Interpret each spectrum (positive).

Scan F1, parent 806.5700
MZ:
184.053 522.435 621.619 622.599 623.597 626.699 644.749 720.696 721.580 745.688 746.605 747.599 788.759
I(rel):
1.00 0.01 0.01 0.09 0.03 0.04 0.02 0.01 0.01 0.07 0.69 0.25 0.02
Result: Tentative composition C46H81NO8P+. This scan alone may not settle the call. (p = 0.72). tR 18.1 min.

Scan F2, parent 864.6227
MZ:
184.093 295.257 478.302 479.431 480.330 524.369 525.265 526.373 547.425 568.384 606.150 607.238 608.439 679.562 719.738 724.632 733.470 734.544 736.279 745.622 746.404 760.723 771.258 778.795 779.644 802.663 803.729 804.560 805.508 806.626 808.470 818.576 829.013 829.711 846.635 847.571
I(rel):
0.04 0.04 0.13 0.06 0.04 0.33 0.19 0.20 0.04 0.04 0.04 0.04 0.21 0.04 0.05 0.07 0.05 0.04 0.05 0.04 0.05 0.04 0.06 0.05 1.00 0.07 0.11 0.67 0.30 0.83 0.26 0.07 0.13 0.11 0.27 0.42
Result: Tentative composition C46H90NO11S+. This scan alone may not settle the call. tR 17.4 min.

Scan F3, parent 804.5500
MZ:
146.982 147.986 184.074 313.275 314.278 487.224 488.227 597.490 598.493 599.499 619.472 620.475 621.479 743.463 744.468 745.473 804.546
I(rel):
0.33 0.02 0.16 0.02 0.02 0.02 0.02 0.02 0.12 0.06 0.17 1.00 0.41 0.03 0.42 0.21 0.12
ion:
[C2H5NaO4P+] - - - - - - - - - - [C35H68NNaO4P+] - - - - [C44H80NNaO8P+ precursor]
Result: Tentative composition C44H80NNaO8P+. Likely class: Glycerophospholipids. (p = 0.71). tR 17.5 min.

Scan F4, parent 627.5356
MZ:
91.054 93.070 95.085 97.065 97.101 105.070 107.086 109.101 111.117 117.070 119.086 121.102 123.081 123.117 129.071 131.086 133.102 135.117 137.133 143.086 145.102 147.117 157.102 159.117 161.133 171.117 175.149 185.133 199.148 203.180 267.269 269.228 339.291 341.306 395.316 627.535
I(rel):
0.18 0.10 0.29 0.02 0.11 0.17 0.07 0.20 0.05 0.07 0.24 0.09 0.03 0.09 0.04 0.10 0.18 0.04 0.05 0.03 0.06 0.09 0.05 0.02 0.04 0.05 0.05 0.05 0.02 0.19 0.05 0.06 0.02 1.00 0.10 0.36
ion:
[C7H7+] [C7H9+] [C7H11+] - [C7H13+] [C8H9+] [C8H11+] [C8H13+] [C8H15+] [C9H9+] [C9H11+] [C9H13+] - [C9H15+] - [C10H11+] [C10H13+] - [C10H17+] - [C11H13+] [C11H15+] [C12H13+] - [C12H17+] [C13H15+] [C13H19+] [C14H17+] - [C15H23+] [C18H35O+] [C20H29+] - [C21H41O3+] [C24H43O4+] [C41H71O4+ precursor]
Result: Tentative composition C41H71O4+. tR 17.2 min.

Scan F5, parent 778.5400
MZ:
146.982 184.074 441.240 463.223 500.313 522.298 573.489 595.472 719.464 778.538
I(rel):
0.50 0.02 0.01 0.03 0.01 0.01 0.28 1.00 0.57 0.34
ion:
[C2H5NaO4P+] - - - - - - - [C39H69NaO8P+] [C42H78NNaO8P+ precursor]
Result: Tentative composition C42H78NNaO8P+. Likely class: Glycerophospholipids. (p = 0.51). tR 17.6 min.

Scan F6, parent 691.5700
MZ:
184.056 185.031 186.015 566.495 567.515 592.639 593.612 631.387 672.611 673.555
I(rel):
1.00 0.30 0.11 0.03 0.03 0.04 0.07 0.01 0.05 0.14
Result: Likely inorganic or metal-containing ion. This scan alone may not settle the call. (p = 0.66). tR 17.2 min.

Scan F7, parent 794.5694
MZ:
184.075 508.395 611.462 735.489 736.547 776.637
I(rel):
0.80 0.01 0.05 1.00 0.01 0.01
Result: Tentative composition C45H81NO8P+. tR 17.9 min.

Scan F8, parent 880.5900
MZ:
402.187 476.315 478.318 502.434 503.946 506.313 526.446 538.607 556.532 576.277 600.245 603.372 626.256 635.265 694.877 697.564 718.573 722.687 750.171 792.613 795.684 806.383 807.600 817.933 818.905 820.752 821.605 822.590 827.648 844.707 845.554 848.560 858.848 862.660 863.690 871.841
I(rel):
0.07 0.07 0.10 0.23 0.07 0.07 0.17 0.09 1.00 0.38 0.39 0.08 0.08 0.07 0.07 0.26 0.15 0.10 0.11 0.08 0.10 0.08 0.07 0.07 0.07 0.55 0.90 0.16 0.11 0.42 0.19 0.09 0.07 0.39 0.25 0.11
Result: Tentative composition C45H87NO13P+. This scan alone may not settle the call. tR 17.3 min.

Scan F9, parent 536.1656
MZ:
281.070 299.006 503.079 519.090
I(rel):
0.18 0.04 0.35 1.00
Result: Likely siloxane background ion. This scan alone may not settle the call. (p = 0.93). tR 18.7 min.

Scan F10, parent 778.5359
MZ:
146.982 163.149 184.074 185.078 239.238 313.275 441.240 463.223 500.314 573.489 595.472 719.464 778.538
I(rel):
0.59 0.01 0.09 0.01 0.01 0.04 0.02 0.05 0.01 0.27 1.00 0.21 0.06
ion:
[C2H5NaO4P+] - - - - [C19H37O3+] - [C23H37NaO6P+] - - - [C39H69NaO8P+] [C42H78NNaO8P+ precursor]
Result: Tentative composition C42H78NNaO8P+. Likely class: Glycerophospholipids. (p = 0.51). tR 18.0 min.

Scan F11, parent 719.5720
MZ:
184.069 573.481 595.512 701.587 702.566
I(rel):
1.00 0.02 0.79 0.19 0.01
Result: Tentative composition C39H80N2O7P+. tR 17.6 min.

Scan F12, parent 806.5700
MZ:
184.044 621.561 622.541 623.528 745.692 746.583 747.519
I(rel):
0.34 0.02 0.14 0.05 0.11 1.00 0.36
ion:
- - [C38H72NO5+] - - - [C43H74NO7P+•]
Result: Tentative composition C46H81NO8P+. (p = 0.65). tR 17.7 min.

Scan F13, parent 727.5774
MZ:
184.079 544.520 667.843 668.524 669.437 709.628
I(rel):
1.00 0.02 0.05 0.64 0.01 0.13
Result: Tentative composition C41H80N2O6P+. This scan alone may not settle the call. Much of the strong signal is not assigned to this ion. tR 17.2 min.

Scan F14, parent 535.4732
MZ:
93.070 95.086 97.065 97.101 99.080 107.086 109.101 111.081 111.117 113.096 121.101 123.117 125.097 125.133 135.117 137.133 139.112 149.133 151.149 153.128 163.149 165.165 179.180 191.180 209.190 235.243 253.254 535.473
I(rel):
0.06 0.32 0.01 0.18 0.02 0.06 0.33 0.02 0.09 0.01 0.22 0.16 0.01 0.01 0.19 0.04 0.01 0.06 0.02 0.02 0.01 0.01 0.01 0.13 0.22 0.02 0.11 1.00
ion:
[C7H9+] [C7H11+] - [C7H13+] [C6H11O+] [C8H11+] [C8H13+] [C7H11O+] [C8H15+] - [C9H13+] [C9H15+] - - [C10H15+] [C10H17+] - [C11H17+] [C11H19+] [C10H17O+] - - - [C14H23+] [C14H25O+] [C17H31+] [C17H33O+] [C34H63O4+ precursor]
Result: Tentative composition C34H63O4+. tR 18.1 min.

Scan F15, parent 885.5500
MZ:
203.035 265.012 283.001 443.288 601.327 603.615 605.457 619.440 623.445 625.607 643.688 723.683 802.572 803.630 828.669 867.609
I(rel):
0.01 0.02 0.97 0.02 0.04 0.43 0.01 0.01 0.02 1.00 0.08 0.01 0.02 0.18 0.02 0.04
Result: Tentative composition C45H83NaO13P+. This scan alone may not settle the call. tR 17.3 min.

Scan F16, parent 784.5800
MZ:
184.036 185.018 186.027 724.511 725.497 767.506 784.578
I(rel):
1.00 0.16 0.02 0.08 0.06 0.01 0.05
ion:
[C8H8O5+•] - - - - - [C44H83NO8P+ precursor]
Result: Tentative composition C44H83NO8P+. This scan alone may not settle the call. (p = 0.63). tR 18.0 min.

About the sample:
Instrument: LTQ Velos ETD
Preparation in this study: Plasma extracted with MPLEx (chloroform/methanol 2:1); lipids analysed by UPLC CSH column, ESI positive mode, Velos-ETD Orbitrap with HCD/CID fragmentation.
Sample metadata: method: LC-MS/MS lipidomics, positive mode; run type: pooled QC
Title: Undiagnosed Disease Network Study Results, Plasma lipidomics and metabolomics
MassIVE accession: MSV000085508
